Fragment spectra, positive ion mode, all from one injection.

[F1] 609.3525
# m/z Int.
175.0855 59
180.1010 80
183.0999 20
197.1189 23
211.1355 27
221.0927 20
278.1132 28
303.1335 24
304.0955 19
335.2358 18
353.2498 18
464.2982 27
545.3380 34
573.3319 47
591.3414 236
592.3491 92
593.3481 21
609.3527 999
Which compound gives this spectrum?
Losses from the precursor: H2O to 591.3414, 2 H2O to 573.3319. Tentative composition C35H49N2O7+. Confidence 0.52. It comes off at 266 s.

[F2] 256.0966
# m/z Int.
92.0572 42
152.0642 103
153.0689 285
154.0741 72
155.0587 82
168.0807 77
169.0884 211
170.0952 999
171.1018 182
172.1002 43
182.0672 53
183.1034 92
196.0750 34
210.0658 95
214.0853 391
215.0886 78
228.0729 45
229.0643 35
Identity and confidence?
Losses from the precursor: C2H2O to 214.0853, C3H2O3 to 170.0952. Likely formula C15H13NO3 ([M+H]+, ion C15H14NO3+). A better scan would help confirm this. Confidence 0.72. It comes off at 246 s.
Ranked candidates for C15H13NO3 [M+H]+: O=Cc1ccc2n1C(Cc1ccccc1)C(=O)OC2 (0.07); 4-(3-acetamidophenyl)benzoic acid, CC(=O)Nc1cccc(-c2ccc(C(=O)O)cc2)c1 (0.07); CC1=Cc2c(C(=O)O)cc(-c3ccco3)nc2CC1 (0.03); 4-(4-acetamidophenyl)benzoic acid, CC(=O)Nc1ccc(-c2ccc(C(=O)O)cc2)cc1 (0.03); none of these (0.80)

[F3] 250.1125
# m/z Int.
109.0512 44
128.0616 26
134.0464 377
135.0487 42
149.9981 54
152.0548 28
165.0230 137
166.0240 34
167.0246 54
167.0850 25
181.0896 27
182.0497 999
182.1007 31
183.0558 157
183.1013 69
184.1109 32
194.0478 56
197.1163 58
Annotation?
Losses from the precursor: C5H8 to 182.0497. Likely formula C11H15N5S ([M+H]+, ion C11H16N5S+). A better scan would help confirm this. Confidence 0.86. It comes off at 268 s.
Ranked candidates for C11H15N5S [M+H]+: N-(3-methylbut-2-enyl)-2-methylsulfanyl-7H-purin-6-amine, CSc1nc(NCC=C(C)C)c2[nH]cnc2n1 (0.13); none of these (0.87)

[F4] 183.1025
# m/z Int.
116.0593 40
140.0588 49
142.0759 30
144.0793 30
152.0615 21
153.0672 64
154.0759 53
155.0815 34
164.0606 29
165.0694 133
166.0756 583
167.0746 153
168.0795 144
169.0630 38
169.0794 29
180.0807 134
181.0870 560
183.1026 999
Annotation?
Losses from the precursor: NH3 to 166.0756. Formula: undetermined. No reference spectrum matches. It comes off at 248 s.

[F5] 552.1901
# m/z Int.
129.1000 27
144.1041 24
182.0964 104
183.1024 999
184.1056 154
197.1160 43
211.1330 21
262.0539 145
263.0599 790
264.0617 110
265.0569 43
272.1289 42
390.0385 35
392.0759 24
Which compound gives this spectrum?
Formula: undetermined. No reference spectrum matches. It comes off at 253 s.

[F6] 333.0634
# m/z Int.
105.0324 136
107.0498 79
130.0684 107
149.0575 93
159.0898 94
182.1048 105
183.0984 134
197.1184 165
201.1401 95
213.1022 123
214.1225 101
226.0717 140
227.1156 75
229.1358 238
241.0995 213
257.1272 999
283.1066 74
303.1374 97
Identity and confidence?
The ion is C12H14N4NaO4S+. This ion alone may not settle the call. Much of the strong signal is not assigned to this ion. It comes off at 230 s.

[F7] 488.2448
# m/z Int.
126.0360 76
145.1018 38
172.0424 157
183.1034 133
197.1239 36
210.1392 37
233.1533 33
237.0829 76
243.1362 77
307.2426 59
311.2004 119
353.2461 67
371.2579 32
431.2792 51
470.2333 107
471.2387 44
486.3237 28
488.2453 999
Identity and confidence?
Losses from the precursor: H2O to 470.2333. Peaks explained: 470.2333 C25H37NNaO4S+, 243.1362 C14H20NaO2+, 172.0424 C7H10NO2S+. Tentative composition C25H39NNaO5S+. Confidence 0.52. It comes off at 264 s.

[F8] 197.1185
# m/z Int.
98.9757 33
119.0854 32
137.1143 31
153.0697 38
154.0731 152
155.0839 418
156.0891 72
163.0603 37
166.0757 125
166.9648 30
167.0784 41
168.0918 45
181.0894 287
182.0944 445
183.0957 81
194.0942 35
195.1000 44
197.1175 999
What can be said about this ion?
Losses from the precursor: CH5N to 166.0757. Small ions: 119.0854 C9H11+. Formula: undetermined. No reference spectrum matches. It comes off at 243 s.

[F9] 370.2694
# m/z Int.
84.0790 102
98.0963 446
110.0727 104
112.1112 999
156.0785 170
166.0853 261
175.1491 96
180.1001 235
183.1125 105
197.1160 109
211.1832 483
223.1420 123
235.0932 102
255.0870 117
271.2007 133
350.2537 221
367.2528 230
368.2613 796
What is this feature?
Small ions: 98.0963 C6H12N+. Formula: undetermined. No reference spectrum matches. It comes off at 241 s.

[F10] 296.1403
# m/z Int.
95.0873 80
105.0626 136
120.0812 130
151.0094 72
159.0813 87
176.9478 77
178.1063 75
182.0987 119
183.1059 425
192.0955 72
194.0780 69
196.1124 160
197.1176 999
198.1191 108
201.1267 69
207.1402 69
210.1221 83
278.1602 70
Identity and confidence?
Small ions: 120.0812 C8H10N+. Formula: undetermined. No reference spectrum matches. It comes off at 258 s.

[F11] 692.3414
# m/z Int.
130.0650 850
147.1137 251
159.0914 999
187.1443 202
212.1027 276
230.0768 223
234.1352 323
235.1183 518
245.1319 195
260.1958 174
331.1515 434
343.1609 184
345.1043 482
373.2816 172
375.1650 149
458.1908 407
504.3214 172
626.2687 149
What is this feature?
Small ions: 159.0914 C10H11N2+, 130.0650 C9H8N+. Possible markers: 159.0914 (tryptophan immonium), 130.0650 (indole methylene). Formula: undetermined. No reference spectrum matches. It comes off at 236 s.

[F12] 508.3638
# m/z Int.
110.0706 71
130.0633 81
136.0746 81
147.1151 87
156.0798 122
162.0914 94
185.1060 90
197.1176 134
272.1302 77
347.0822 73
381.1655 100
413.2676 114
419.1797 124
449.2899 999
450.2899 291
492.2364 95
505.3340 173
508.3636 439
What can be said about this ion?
Losses from the precursor: C3H9N to 449.2899. Peaks explained: 449.2899 C26H41O6+, 413.2676 C26H37O4+, 197.1176 C11H17O3+, 156.0798 C11H10N+. Tentative composition C29H50NO6+. Confidence 0.52. It comes off at 242 s.

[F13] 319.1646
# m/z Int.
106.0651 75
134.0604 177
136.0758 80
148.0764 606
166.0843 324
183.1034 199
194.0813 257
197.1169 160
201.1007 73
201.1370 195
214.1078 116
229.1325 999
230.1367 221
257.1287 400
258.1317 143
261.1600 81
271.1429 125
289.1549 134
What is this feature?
Losses from the precursor: CH2O to 289.1549. Likely formula C17H22N2O4 ([M+H]+, ion C17H23N2O4+). A better scan would help confirm this. Confidence 0.72. It comes off at 235 s.

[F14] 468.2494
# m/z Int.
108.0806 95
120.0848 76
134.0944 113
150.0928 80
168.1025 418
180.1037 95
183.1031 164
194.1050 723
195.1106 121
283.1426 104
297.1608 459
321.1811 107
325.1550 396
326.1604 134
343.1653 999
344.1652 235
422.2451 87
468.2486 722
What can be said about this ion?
Tentative composition C26H34N3O5+. A better scan would help confirm this. Confidence 0.75. It comes off at 243 s.

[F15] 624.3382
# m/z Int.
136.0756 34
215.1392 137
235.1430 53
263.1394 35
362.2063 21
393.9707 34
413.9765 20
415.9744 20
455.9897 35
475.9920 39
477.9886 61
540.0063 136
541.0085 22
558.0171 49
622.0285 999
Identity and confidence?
Tentative composition C32H50NO11+. This spectrum alone may not be enough to confirm it. Much of the strong signal is not assigned to this ion. It comes off at 225 s.

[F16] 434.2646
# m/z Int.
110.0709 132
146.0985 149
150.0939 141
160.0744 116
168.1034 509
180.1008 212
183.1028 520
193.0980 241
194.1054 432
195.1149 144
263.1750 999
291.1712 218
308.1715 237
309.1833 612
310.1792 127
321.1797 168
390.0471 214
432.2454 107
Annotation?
Fragments: 309.1833 C21H25O2+, 263.1750 C15H23N2O2+. Tentative composition C23H36N3O5+. Confidence 0.54. It comes off at 237 s.

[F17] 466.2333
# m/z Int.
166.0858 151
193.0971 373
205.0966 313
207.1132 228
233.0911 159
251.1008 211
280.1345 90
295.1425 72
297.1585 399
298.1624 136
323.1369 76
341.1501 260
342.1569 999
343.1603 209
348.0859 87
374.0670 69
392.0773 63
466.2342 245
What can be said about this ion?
Tentative composition C26H32N3O5+. A better scan would help confirm this. Confidence 0.72. It comes off at 240 s.

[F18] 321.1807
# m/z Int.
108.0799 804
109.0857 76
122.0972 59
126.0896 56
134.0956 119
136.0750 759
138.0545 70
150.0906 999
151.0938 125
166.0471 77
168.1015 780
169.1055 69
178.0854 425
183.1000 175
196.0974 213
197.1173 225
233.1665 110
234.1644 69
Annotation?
Likely formula C17H24N2O4 ([M+H]+, ion C17H25N2O4+). Confidence 0.87. It comes off at 237 s.

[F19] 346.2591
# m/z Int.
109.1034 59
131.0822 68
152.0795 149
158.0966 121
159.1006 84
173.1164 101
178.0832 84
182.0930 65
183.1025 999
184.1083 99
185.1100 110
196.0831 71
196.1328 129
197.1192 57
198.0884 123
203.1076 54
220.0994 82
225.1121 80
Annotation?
Tentative composition C18H36NO5+. A better scan would help confirm this. It comes off at 245 s.

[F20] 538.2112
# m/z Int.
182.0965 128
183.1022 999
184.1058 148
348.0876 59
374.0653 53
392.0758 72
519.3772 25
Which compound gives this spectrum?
Tentative composition C22H36NO14+. A better scan would help confirm this. Confidence 0.81. It comes off at 233 s.

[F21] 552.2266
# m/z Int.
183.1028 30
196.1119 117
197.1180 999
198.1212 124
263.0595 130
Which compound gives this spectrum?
Tentative composition C23H38NO14+. A better scan would help confirm this. It comes off at 245 s.

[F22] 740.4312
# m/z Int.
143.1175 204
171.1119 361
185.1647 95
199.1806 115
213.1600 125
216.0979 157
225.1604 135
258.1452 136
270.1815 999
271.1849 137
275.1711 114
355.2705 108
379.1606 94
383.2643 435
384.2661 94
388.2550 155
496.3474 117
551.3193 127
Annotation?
Small ions: 143.1175 C7H15N2O+. Formula: undetermined. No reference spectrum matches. It comes off at 258 s.

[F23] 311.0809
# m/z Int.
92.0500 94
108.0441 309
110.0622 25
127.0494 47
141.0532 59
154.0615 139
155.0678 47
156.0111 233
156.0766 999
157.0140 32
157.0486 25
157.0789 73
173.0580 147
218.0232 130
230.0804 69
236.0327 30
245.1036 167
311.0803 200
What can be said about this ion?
Likely Sulfadimethoxine, COc1cc(NS(=O)(=O)c2ccc(N)cc2)nc(OC)n1 (C12H14N4O4S, [M+H]+). Confidence 0.78. It comes off at 228 s.
Ranked candidates for C12H14N4O4S [M+H]+: Sulfadimethoxine, COc1cc(NS(=O)(=O)c2ccc(N)cc2)nc(OC)n1 (0.78); sulphamoprine, COc1cc(OC)nc(NS(=O)(=O)c2ccc(N)cc2)n1 (0.09); Sulfadoxine, COc1ncnc(NS(=O)(=O)c2ccc(N)cc2)c1OC (0.05); none of these (0.08)

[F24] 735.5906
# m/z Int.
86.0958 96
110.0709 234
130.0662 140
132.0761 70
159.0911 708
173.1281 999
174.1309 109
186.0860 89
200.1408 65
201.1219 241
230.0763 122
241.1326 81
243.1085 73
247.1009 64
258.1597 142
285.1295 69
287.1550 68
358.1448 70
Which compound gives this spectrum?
Small ions: 173.1281 C8H17N2O2+, 159.0911 C10H11N2+, 110.0709 C5H8N3+. Possible markers: 159.0911 (tryptophan immonium), 110.0709 (histidine immonium). Formula: undetermined. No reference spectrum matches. It comes off at 232 s.

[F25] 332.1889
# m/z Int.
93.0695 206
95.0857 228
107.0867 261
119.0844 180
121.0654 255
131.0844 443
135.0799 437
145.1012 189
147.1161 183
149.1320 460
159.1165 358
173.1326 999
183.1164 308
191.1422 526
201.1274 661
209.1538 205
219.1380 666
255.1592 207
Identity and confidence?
Tentative composition C16H30NO4S+. A better scan would help confirm this. Confidence 0.89. It comes off at 244 s.

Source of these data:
Source: Mus musculus
Mass spectrometer: impact
Extract: methanol-water (1:1)
Material: caecum tissue
Health: healthy
Method: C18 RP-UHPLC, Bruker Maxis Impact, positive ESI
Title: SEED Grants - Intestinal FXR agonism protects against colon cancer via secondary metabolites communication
Keywords: SEED Grants, Mouse, GNPS, Metabolomics
MassIVE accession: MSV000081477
